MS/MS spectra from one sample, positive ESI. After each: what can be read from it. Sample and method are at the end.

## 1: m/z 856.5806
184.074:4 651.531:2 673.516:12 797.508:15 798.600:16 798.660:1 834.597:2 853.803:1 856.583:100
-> Ion formula C48H84NNaO8P+; adduct and structure open. RT 414 s.
Peaks: 797.508: C45H75NaO8P+ loss of C3H9N; 856.583: C48H84NNaO8P+ precursor

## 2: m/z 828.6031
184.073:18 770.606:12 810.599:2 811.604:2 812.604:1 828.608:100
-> Tentatively the lipid PC 38:3;O (C46H86NO9P, [M+H]+). RT 417 s.
Peaks: 184.073: C5H15NO4P+; 770.606: C44H85NO7P+ loss of C2H2O2; 810.599: C46H85NO8P+ loss of H2O; 828.608: C46H87NO9P+ precursor

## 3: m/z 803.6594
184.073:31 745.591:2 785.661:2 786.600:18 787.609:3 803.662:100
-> Likely formula C45H91N2O7P ([M+H]+, ion C45H92N2O7P+). RT 421 s.
Peaks: 184.073: C5H15NO4P+; 745.591: C41H82N2O7P+ loss of C4H10; 803.662: C45H92N2O7P+ precursor

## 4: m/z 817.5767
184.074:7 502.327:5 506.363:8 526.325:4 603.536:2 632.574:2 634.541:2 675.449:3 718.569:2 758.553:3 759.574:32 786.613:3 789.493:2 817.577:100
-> Tentatively the lipid PC 36:3;O2 (C44H82NO10P, [M+H]+). What was isolated is the M+1 isotope of that ion. RT 422 s.

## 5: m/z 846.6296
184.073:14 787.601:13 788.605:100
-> Tentatively the lipid PC O-42:7 (C50H88NO7P, [M+H]+). A better scan would help confirm this. RT 427 s.
Peaks: 184.073: C5H15NO4P+; 787.601: C48H84O6P+ loss of C2H5NO; 788.605: C48H85O6P+•

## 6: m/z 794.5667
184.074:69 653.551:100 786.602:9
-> Ion formula probably C45H81NO8P+. Likely class: Glycerophospholipids. RT 429 s.
Peaks: 184.074: C5H15NO4P+; 653.551: C43H73O4+

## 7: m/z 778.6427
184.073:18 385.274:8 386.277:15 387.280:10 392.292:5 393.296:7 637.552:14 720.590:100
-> Tentatively the lipid SM 37:1;O3 (C42H85N2O7P, [M+NH4]+). A better scan would help confirm this. RT 431 s.
Peaks: 184.073: C5H15NO4P+; 386.277: C16H41N3O5P+; 637.552: C36H78O6P+; 720.590: C40H83NO7P+ loss of C2H6N2

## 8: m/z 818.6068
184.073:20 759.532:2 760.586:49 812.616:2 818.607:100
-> Ion formula probably C48H85NO7P+. RT 432 s.

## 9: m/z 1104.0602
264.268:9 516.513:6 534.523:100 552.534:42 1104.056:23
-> Ion formula probably C70H139N2O6+. Much of the strong signal is not assigned to this ion. RT 435 s.

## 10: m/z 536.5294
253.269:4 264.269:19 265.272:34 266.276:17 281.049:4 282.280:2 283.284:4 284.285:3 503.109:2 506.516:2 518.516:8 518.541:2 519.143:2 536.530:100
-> Ion formula probably C35H68NO2+. What was isolated is the M+2 isotope of that ion. RT 436 s.

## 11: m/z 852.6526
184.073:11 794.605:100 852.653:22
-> Likely formula C49H90NO8P ([M+H]+, ion C49H91NO8P+). A better scan would help confirm this. RT 440 s.
Peaks: 184.073: C5H15NO4P+; 794.605: C46H85NO7P+ loss of C3H6O; 852.653: C49H91NO8P+ precursor

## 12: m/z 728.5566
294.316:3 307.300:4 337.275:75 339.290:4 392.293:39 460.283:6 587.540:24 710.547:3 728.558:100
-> Tentatively the lipid PE O-36:3 (C41H78NO7P, [M+H]+). RT 446 s.
Peaks: 307.300: C21H39O+; 337.275: C21H37O3+; 339.290: C21H39O3+; 460.283: C23H43NO6P+; 587.540: C39H71O3+; 728.558: C41H79NO7P+ precursor

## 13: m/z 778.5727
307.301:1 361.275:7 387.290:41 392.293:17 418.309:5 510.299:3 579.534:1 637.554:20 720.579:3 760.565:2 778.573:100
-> Tentatively the lipid PE O-40:6 (C45H80NO7P, [M+H]+). RT 446 s.
Peaks: 361.275: C23H37O3+; 387.290: C25H39O3+; 510.299: C27H45NO6P+; 778.573: C45H81NO7P+ precursor

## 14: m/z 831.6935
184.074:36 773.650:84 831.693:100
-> Ion formula probably C47H96N2O7P+. Another ion of the same compound would help confirm this. RT 455 s.
Peaks: 184.074: C5H15NO4P+; 773.650: C44H90N2O6P+ loss of C3H6O; 831.693: C47H96N2O7P+ precursor

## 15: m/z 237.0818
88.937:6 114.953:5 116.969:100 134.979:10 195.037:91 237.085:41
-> Probably not a sample metabolite as such: calcium adduct ion, CaC8H21O3S+. RT 456 s.

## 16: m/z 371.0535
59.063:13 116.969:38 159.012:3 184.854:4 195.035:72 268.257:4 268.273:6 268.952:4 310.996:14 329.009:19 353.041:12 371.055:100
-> Reads as metal adduct ion. A better scan would help confirm this. RT 456 s.

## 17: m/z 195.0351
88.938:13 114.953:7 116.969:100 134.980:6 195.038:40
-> Reads as inorganic or metal-containing ion. RT 461 s.

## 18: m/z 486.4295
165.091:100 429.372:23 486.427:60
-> Ranked ion formulas (unconfirmed): C32H56NO2+ 0.82. The first would be C32H55NO2 as [M+H]+. Assuming C32H56NO2+: peaks explained: 429.372 C29H49O2+, 165.091 C10H13O2+. RT 461 s.

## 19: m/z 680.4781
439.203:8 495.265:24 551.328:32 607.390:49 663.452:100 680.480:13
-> [M+NH4]+ of C42H63O4P; probably Tris(2,4-di-tert-butylphenyl)phosphate, CC(C)(C)c1ccc(OP(=O)(Oc2ccc(C(C)(C)C)cc2C(C)(C)C)Oc2ccc(C(C)(C)C)cc2C(C)(C)C)c(C(C)(C)C)c1 or a near isomer. Likely class: Organic phosphoric acids and derivatives. RT 462 s.
Structure candidates for C42H63O4P [M+NH4]+, most likely first: 0.41 Tris(2,4-di-tert-butylphenyl)phosphate, CC(C)(C)c1ccc(OP(=O)(Oc2ccc(C(C)(C)C)cc2C(C)(C)C)Oc2ccc(C(C)(C)C)cc2C(C)(C)C)c(C(C)(C)C)c1; 0.04 tris(3,5-ditert-butylphenyl) phosphate, CC(C)(C)c1cc(OP(=O)(Oc2cc(C(C)(C)C)cc(C(C)(C)C)c2)Oc2cc(C(C)(C)C)cc(C(C)(C)C)c2)cc(C(C)(C)C)c1; 0.55 other
Peaks: 439.203: C26H32O4P+; 495.265: C30H40O4P+; 551.328: C34H48O4P+; 607.390: C38H56O4P+ loss of C4H11N; 663.452: C42H64O4P+ loss of NH3; 680.480: C42H67NO4P+ precursor

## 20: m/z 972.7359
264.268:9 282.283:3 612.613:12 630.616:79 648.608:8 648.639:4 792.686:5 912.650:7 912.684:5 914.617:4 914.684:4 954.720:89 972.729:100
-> Tentatively the lipid Hex2Cer 42:2;O2 (C54H101NO13, [M+H]+). RT 465 s.
Peaks: 264.268: C18H34N+; 612.613: C42H78NO+; 630.616: C42H80NO2+; 792.686: C52H90NO4+; 912.684: C51H94NO12+ loss of C3H8O; 954.720: C54H100NO12+ loss of H2O; 972.729: C54H102NO13+ precursor

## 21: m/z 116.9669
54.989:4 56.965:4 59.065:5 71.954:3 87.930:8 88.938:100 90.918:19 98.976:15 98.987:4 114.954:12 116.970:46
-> Reads as inorganic or metal-containing ion. RT 466 s.

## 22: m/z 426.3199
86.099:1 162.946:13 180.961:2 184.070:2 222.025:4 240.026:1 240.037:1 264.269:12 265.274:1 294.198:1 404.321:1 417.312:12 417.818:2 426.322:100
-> Ion formula probably C24H44NO5+. This spectrum alone may not be enough to confirm it. RT 468 s.

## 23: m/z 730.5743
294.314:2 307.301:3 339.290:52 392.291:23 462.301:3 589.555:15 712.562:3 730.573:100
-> Tentatively the lipid PE O-36:2 (C41H80NO7P, [M+H]+). RT 469 s.
Peaks: 294.314: C20H40N+; 307.301: C21H39O+; 339.290: C21H39O3+; 392.291: C20H43NO4P+; 462.301: C23H45NO6P+; 589.555: C39H73O3+; 712.562: C41H79NO6P+ loss of H2O; 730.573: C41H81NO7P+ precursor

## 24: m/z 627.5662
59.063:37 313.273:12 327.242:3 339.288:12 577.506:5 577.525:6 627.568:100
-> Ion formula C37H75N2O5+; adduct and structure open. Another ion of the same compound would help confirm this. RT 479 s.

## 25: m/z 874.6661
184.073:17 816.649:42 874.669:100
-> Ion formula probably C52H93NO7P+. RT 480 s.

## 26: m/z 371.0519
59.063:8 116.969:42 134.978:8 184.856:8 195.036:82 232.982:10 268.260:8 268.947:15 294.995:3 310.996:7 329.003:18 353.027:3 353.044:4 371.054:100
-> Reads as metal adduct ion. RT 481 s.

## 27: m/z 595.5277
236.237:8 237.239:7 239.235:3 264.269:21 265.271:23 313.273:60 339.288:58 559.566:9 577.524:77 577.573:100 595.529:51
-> Ion formula C37H71O5+; adduct and structure open. Likely class: Glycerolipids. RT 482 s.
Peaks: 313.273: C19H37O3+; 339.288: C21H39O3+; 577.524: C37H69O4+ loss of H2O; 595.529: C37H71O5+ precursor

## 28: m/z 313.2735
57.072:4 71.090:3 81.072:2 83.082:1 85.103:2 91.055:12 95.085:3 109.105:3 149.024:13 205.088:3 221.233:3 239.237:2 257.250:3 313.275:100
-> Ion formula probably C19H37O3+. Possibly formed in the source. RT 484 s.

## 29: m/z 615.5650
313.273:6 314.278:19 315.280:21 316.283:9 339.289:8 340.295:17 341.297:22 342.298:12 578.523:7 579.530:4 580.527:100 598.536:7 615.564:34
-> Ranked ion formulas (unconfirmed): C36H75N2O5+ 0.80. The first would be C36H71NO5 as [M+NH4]+. Assuming C36H75N2O5+: peaks explained: 580.527 C36H70NO4+, 342.298 C20H40NO3+, 315.280 C21H35N2+, 313.273 C19H37O3+. Losses from the precursor: H2O + NH3 to 580.527. RT 484 s.

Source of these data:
Species: Homo sapiens
Study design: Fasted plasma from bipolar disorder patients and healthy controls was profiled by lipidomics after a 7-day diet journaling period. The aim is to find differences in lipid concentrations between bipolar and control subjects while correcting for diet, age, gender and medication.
Clinical group: bipolar disorder (type I)
Material: fasted plasma
Method: positive mode QTOF
Title: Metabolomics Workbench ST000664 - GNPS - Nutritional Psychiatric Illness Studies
